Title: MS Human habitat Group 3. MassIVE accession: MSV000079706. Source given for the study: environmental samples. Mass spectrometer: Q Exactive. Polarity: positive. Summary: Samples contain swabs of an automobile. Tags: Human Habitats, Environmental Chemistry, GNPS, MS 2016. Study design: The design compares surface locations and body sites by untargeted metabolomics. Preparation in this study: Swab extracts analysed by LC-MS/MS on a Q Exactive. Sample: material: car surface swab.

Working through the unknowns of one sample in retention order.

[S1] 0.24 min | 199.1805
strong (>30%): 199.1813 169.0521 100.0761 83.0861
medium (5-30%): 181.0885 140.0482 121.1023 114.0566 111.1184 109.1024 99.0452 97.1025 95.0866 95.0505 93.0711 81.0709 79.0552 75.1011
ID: Best ion formula, uncertain: C11H23N2O+. The call may need more than this one scan.

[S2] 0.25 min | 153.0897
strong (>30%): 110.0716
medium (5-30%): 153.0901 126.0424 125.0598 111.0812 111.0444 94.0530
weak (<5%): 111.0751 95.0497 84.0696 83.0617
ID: Ion C9H13O2+, likely [M+H]+ of C9H12O2; structure open.

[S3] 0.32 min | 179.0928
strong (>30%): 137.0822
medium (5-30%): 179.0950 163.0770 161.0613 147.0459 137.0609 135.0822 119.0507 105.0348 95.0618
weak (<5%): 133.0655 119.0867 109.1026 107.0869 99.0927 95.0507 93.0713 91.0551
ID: Best ion formula, uncertain: C8H11N4O+. A better scan would help confirm this. Confidence 0.78.
Peaks:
  137.0822 C6H9N4+ loss of C2H2O
  179.0950 C8H11N4O+ precursor

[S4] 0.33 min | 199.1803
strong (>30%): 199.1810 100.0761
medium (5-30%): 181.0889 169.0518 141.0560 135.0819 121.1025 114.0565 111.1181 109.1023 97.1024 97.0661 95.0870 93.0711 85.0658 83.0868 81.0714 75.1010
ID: Best ion formula, uncertain: C11H23N2O+. The call may need more than this one scan.

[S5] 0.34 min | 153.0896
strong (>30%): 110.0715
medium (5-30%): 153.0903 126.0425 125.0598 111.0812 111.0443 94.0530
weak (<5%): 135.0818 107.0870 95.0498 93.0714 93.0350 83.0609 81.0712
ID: Ion C9H13O2+, likely [M+H]+ of C9H12O2; structure open.

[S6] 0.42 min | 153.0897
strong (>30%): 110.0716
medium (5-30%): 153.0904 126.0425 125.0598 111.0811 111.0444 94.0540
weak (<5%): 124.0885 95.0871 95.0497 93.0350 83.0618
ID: Ion C9H13O2+, likely [M+H]+ of C9H12O2; structure open.

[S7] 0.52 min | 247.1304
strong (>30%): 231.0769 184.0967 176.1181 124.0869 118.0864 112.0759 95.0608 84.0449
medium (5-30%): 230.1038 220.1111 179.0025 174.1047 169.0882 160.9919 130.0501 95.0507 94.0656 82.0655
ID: Precursor loses NH3 to 230.1038. By mass alone: 130.0501 C5H8NO3+, 124.0869 C6H10N3+, 118.0864 C5H12NO2+, 112.0759 C6H10NO+, 95.0608 C5H7N2+, 94.0656 C6H8N+, 84.0449 C4H6NO+, 82.0655 C5H8N+. Possible markers: 84.0449 (glutamate or glutamine fragment). No formula scored well. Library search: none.

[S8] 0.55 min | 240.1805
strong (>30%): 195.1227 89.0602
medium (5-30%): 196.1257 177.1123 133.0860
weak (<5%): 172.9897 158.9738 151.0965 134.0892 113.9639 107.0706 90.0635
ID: [M+NH4]+ of C10H22O5, probably 3,6,9,12-Tetraoxatetradecan-1-ol, CCOCCOCCOCCOCCO. Class: Organooxygen compounds. Confidence 0.73.
Structure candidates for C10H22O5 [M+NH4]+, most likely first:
  3,6,9,12-Tetraoxatetradecan-1-ol, CCOCCOCCOCCOCCO (0.73)
  something else (0.27)
Peaks:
  89.0602 C4H9O2+ loss of C6H17NO3
  107.0706 C4H11O3+ (*OCCOCCO)
  151.0965 C6H15O4+ (*OCCOCCOCCO)
  177.1123 C8H17O4+ loss of C2H9NO
  195.1227 C8H19O5+ loss of C2H7N

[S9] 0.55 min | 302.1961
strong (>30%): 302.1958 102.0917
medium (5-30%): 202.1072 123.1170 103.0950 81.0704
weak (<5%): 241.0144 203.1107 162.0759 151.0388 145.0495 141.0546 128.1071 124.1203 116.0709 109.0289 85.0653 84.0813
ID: [M+H]+ of C15H27NO5; a weak lead is CC1(C)CC(OC(=O)CCC(=O)O)CC(C)(C)N1CCO or something close to it. Confidence 0.50.
Structure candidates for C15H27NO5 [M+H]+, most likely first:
  CC1(C)CC(O)CC(C)(C)N1CCOC(=O)CCC(=O)O (0.30)
  CC1(C)CC(OC(=O)CCC(=O)O)CC(C)(C)N1CCO (0.30)
  something else (0.40)
Peaks:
  81.0704 C6H9+
  102.0917 C5H12NO+
  123.1170 C9H15+ loss of C6H13NO5
  162.0759 C6H12NO4+ loss of C9H16O
  202.1072 C9H16NO4+ loss of C6H12O
  302.1958 C15H28NO5+ precursor

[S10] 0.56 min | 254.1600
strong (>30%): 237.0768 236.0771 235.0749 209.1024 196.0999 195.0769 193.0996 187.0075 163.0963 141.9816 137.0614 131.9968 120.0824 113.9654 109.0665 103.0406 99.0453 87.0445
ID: Best ion formula, uncertain: C10H24NO6+. A better scan would help confirm this. Much of the strong signal is not assigned to this ion.

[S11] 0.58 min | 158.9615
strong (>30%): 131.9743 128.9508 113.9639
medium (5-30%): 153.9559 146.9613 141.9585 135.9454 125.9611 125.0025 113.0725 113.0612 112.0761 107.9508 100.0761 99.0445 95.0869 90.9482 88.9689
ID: Reads as inorganic or metal-containing ion. Confidence 0.80.

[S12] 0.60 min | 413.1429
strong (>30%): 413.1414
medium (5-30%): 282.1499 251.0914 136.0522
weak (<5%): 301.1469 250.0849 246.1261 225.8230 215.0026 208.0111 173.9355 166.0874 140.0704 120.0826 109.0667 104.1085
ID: Precursor loses C6H10O5 to 251.0914. By mass alone: 140.0704 C7H10NO2+. No formula scored well. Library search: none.

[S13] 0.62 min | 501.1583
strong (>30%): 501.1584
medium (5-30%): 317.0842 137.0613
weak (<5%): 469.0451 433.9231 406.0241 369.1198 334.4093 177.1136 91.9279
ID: Ion C20H30NaO13+, likely [M+Na]+ of C20H30O13; structure open. Class: Organooxygen compounds. A better scan would help confirm this. Confidence 0.92.
Peaks:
  317.0842 C11H18NaO9+ loss of C9H12O4
  369.1198 C17H21O9+ loss of C3H9NaO4
  501.1584 C20H30NaO13+ precursor

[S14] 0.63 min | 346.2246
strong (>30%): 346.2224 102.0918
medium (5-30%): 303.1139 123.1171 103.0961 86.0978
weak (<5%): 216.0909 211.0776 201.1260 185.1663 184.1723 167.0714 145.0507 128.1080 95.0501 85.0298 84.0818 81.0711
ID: By mass alone: 123.1171 C9H15+, 102.0918 C5H12NO+. No formula scored well. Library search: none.

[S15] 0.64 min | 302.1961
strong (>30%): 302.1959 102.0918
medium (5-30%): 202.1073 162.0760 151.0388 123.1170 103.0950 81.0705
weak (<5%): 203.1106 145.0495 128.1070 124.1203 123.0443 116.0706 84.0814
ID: [M+H]+ of C15H27NO5; a weak lead is CC1(C)CC(OC(=O)CCC(=O)O)CC(C)(C)N1CCO or something close to it. Confidence 0.51.
Structure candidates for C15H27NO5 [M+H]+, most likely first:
  CC1(C)CC(O)CC(C)(C)N1CCOC(=O)CCC(=O)O (0.30)
  CC1(C)CC(OC(=O)CCC(=O)O)CC(C)(C)N1CCO (0.30)
  something else (0.40)
Peaks:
  81.0705 C6H9+
  84.0814 C5H10N+
  102.0918 C5H12NO+
  123.1170 C9H15+ loss of C6H13NO5
  145.0495 C6H9O4+ loss of C9H19NO
  151.0388 C8H7O3+ loss of C7H21NO2
  162.0760 C6H12NO4+ loss of C9H16O
  202.1073 C9H16NO4+ loss of C6H12O
  302.1959 C15H28NO5+ precursor

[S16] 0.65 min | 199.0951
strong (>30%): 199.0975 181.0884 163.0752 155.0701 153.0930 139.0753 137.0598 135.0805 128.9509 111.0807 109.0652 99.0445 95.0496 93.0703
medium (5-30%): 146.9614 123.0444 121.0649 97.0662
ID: Precursor loses 2 H2O to 163.0752, C2H4O2 to 139.0753. By mass alone: 155.0701 C8H11O3+, 123.0444 C7H7O2+, 121.0649 C8H9O+, 111.0807 C7H11O+, 109.0652 C7H9O+, 99.0445 C5H7O2+, 95.0496 C6H7O+, 93.0703 C7H9+. No formula scored well. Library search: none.

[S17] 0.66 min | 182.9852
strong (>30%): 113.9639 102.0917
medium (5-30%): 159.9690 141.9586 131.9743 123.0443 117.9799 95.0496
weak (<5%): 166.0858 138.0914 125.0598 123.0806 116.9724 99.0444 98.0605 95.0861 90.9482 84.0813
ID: Probably not a sample metabolite as such: iron adduct ion, FeC5H7N2O2+. Confidence 0.70.

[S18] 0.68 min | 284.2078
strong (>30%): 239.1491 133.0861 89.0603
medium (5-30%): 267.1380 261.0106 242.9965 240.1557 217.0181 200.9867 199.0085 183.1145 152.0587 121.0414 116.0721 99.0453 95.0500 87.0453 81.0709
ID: No formula scored well. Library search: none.

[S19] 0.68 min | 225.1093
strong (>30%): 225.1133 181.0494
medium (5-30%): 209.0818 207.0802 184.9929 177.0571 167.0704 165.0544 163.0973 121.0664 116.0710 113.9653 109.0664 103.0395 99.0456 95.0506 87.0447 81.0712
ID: Best ion formula, uncertain: C12H17O4+. Confidence 0.90.
Peaks:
  87.0447 C4H7O2+ loss of C8H10O2
  103.0395 C4H7O3+ loss of C8H10O
  165.0544 C9H9O3+ loss of C3H8O
  167.0704 C9H11O3+ loss of C3H6O
  181.0494 C9H9O4+ loss of C3H8
  209.0818 C11H13O4+ loss of CH4
  225.1133 C12H17O4+ precursor

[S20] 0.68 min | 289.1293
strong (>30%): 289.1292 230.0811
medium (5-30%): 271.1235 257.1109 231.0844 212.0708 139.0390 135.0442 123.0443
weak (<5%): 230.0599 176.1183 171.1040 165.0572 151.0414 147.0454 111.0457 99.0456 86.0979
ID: Ion C14H17N4O3+, likely [M+H]+ of C14H16N4O3; structure open. Confidence 0.76.
Peaks:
  123.0443 C7H7O2+ loss of C7H10N4O
  135.0442 C8H7O2+ loss of C6H10N4O
  139.0390 C7H7O3+ loss of C7H10N4
  176.1183 C10H14N3+ loss of C4H3NO3
  212.0708 C13H10NO2+ loss of CH7N3O
  230.0811 C13H12NO3+ loss of CH5N3
  289.1292 C14H17N4O3+ precursor

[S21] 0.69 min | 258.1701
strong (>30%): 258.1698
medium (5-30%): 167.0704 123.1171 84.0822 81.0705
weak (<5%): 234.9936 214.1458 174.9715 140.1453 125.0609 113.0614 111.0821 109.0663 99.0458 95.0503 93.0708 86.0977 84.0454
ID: Best ion formula, uncertain: C13H24NO4+.

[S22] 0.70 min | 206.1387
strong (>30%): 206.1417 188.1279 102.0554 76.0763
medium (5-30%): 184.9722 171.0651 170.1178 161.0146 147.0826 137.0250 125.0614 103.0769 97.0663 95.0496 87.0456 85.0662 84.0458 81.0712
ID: Precursor loses H2O to 188.1279, 2 H2O to 170.1178. Candidate ion formulas, none certain: C9H20NO4+ (43% of fragment height). If right, neutral C9H19NO4, [M+H]+. Assuming C9H20NO4+: assigned ions: 188.1279 C9H18NO3+, 170.1178 C9H16NO2+, 102.0554 C4H8NO2+, 95.0496 C6H7O+, 76.0763 C3H10NO+. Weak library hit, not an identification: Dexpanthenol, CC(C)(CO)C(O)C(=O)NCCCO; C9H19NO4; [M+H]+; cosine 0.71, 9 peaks.

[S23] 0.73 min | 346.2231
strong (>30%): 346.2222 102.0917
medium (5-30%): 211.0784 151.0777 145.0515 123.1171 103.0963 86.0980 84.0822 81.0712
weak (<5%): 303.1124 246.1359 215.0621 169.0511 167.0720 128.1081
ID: By mass alone: 123.1171 C9H15+, 102.0917 C5H12NO+. No formula scored well. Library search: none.

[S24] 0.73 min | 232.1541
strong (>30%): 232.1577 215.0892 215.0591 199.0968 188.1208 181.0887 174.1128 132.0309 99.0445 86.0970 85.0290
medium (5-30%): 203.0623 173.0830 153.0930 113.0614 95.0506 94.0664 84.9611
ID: Best ion formula, uncertain: C11H22NO4+. Much of the strong signal is not assigned to this ion.

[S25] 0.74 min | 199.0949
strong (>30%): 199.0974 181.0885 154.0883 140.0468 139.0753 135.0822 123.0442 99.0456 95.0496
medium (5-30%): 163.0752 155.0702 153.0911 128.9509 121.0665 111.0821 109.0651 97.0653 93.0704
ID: Precursor loses 2 H2O to 163.0752, C2H4O2 to 139.0753. By mass alone: 155.0702 C8H11O3+, 123.0442 C7H7O2+, 109.0651 C7H9O+. No formula scored well. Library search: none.
